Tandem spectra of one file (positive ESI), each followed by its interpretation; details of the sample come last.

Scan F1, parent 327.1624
85.0647	9	C5H9O+
95.0864	8
103.0566	8	C5H11S+
107.0520	12	C4H11OS+
108.0581	10
109.1038	8
121.0624	32
133.0652	18	C9H9O+
135.0796	8	C9H11O+
142.0769	8
147.0815	49
148.0910	10
149.0982	11	C7H17OS+
161.0943	23
171.0109	20	C7H7O3S+
175.1129	15
199.0415	18	C9H11O3S+
211.1292	9
217.1927	8
227.1780	13	C17H23+
231.0628	9
239.0747	10	C12H15O3S+
282.2022	10
309.1519	100	C17H25O3S+
310.1571	17
311.1631	20
325.1313	9
327.1635	19	C17H27O4S+ precursor
ID: Ion formula probably C17H27O4S+. This scan alone may not settle the call. Eluted at 4.1 min.

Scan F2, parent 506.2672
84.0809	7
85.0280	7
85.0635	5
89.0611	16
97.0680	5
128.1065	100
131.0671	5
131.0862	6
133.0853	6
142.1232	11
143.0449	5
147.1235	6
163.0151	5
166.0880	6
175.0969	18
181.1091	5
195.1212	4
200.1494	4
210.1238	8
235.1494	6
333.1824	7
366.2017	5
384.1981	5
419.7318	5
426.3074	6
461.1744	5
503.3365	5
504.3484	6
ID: Small ions: 147.1235 C5H15N4O+, 143.0449 C5H7N2O3+, 142.1232 C8H16NO+, 131.0862 C10H11+, 85.0280 C4H5O2+, 84.0809 C5H10N+. Formula: undetermined. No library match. Eluted at 4.1 min.

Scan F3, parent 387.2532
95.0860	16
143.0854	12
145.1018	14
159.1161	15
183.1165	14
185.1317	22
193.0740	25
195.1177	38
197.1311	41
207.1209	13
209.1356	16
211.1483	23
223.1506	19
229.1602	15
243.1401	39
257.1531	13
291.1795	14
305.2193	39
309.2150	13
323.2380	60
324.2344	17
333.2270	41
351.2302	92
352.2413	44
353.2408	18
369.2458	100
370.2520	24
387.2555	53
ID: Neutral losses: 2 H2O to 351.2302, CH2O2 + H2O to 323.2380. Small ions: 159.1161 C12H15+, 145.1018 C11H13+, 143.0854 C11H11+, 95.0860 C7H11+. Formula: undetermined. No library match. Eluted at 4.2 min.

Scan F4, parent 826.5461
145.1051	4
159.1235	4
197.1396	4
305.2234	5
314.9998	4
323.2384	18
334.2203	4	C16H32NO6+
351.2314	55	C24H31O2+
352.2356	13
353.2453	5	C24H33O2+
369.2452	34	C27H31N+•
370.2419	8	C16H36NO8+
387.2546	83
388.2017	5
388.2592	27
405.2655	100	C27H35NO2+•
406.2659	27
421.1667	35	C28H23NO3+•
422.1663	9
422.2917	84	C24H40NO5+
423.1591	4	C28H23O4+
423.2245	6
423.2968	20
424.2961	14	C28H40O3+•
427.2483	86	C26H35O5+
428.2523	7
826.5475	6	C48H76NO10+ precursor
ID: Ion formula probably C48H76NO10+. This ion alone may not settle the call. Eluted at 4.2 min.

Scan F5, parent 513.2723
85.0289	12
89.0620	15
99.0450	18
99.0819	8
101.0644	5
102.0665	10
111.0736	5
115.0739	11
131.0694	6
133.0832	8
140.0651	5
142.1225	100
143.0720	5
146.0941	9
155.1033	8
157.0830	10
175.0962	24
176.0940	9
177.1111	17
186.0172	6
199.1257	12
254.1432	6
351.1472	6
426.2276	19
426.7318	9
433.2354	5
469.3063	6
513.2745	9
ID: Small ions: 142.1225 C8H16NO+, 85.0289 C4H5O2+. Formula: undetermined. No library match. Eluted at 4.2 min.

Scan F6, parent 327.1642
82.0647	6
85.1016	12	C6H13+
95.0866	7
107.0490	26	C7H7O+
132.0530	6
133.0640	16	C9H9O+
137.1346	8
147.0814	19
151.1090	6
157.0943	7
161.0965	24	C11H13O+
163.1113	6	C11H15O+
167.0152	8	C8H7O2S+
167.0506	6
169.0961	6
171.0115	16	C7H7O3S+
181.0370	7
185.0273	20	C8H9O3S+
186.0739	6
199.0357	12
212.0740	7
217.1019	7
225.0538	9
281.1686	7
309.1516	100	C17H25O3S+
310.1500	10
311.1465	9
325.2007	7
ID: Ion formula probably C17H27O4S+. This scan alone may not settle the call. Eluted at 4.2 min.

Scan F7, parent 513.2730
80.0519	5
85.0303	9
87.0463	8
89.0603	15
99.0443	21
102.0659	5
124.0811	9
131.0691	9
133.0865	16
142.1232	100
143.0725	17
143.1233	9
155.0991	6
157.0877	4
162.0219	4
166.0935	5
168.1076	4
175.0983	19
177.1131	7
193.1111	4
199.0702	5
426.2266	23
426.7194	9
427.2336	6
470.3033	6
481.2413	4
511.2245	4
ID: Small ions: 142.1232 C8H16NO+, 99.0443 C5H7O2+, 89.0603 C4H9O2+. Formula: undetermined. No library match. Eluted at 4.2 min.

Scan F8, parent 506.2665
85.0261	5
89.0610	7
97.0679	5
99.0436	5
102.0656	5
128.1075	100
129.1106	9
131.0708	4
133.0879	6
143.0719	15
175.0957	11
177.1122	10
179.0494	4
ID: Small ions: 128.1075 C7H14NO+, 102.0656 C3H8N3O+. Formula: undetermined. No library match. Eluted at 4.2 min.

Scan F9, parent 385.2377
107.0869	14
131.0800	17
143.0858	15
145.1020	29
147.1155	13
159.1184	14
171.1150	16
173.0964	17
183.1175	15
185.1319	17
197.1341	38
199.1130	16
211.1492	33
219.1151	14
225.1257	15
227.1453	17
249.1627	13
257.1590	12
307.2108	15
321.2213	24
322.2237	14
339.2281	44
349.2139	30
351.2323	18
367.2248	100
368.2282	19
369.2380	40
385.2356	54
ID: Ion formula C24H33O4+; adduct and structure open. Eluted at 4.2 min.

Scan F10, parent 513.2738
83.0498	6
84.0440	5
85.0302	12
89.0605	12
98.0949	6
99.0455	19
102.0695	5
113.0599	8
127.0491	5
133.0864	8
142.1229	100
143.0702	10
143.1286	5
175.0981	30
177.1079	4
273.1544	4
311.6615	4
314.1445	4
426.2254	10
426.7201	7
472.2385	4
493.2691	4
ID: Small ions: 142.1229 C8H16NO+, 127.0491 C5H7N2O2+, 113.0599 C6H9O2+, 89.0605 C4H9O2+, 83.0498 C5H7O+. Formula: undetermined. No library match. Eluted at 4.2 min.

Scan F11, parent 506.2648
85.0262	7
99.0444	14	C5H7O2+
107.0860	5	C8H11+
111.0415	5
128.1071	100	C7H14NO+
129.1120	15
133.0865	7
175.0984	22	C11H13NO+•
179.0484	5	C13H7O+
195.1223	4	C8H19O5+
ID: Ion formula probably C29H36N3O5+. Eluted at 4.2 min.

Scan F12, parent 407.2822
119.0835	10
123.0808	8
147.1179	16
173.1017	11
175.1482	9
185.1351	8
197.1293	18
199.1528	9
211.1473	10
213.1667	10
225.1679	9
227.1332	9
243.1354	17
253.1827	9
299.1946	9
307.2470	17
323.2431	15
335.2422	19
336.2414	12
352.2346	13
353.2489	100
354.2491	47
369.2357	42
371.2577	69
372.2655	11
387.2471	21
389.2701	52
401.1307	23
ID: Neutral losses: H2O to 389.2701, 3 H2O to 353.2489. Small ions: 123.0808 C8H11O+. Formula: undetermined. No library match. Eluted at 4.3 min.

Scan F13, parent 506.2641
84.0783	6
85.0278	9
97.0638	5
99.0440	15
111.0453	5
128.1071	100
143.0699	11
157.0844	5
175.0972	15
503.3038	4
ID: Small ions: 128.1071 C7H14NO+, 85.0278 C4H5O2+. Formula: undetermined. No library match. Eluted at 4.3 min.

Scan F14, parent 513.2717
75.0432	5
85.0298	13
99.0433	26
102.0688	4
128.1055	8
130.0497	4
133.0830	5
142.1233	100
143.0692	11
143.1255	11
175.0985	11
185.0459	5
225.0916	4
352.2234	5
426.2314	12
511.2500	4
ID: Small ions: 142.1233 C8H16NO+, 75.0432 C3H7O2+. Formula: undetermined. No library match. Eluted at 4.3 min.

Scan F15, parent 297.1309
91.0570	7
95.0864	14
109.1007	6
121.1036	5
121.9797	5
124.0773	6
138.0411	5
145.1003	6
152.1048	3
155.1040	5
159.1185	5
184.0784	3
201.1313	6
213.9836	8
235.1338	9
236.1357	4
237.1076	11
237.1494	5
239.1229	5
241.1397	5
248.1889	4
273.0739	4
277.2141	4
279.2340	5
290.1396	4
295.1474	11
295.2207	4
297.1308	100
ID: Ion formula probably C13H22NaO6+. This scan alone may not settle the call. Eluted at 4.3 min.

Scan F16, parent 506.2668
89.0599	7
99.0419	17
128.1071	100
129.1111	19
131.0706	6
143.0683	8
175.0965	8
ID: Small ions: 131.0706 C6H11O3+, 128.1071 C7H14NO+, 89.0599 C4H9O2+. Formula: undetermined. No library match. Eluted at 4.3 min.

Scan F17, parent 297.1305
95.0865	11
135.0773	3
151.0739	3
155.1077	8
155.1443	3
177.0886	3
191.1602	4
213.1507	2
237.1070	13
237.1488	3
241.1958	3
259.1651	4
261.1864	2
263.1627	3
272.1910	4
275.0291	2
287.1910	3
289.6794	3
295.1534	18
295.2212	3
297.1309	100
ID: Ion formula C13H22NaO6+; adduct and structure open. This scan alone may not settle the call. Eluted at 4.3 min.

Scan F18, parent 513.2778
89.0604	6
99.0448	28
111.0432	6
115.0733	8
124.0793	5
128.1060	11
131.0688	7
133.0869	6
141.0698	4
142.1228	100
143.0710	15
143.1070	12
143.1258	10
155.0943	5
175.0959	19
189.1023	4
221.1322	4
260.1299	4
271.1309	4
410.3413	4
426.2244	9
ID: Small ions: 143.1070 C8H15O2+, 142.1228 C8H16NO+, 99.0448 C5H7O2+, 89.0604 C4H9O2+. Formula: undetermined. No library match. Eluted at 4.3 min.

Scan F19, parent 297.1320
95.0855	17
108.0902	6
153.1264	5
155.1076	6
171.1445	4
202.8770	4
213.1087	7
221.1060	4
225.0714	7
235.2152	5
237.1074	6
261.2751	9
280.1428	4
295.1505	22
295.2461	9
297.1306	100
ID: Ion formula C13H22NaO6+; adduct and structure open. This scan alone may not settle the call. Eluted at 4.3 min.

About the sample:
Sample origin: Homo sapiens
Instrument: maXis impact HD
Study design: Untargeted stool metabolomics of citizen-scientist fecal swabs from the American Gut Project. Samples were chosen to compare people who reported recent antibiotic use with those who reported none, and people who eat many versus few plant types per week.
Extract: 90% ethanol-water
Method: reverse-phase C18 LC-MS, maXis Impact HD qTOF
Material: stool (fecal swab)
Data set: American Gut Phase 1 - Metabolomics
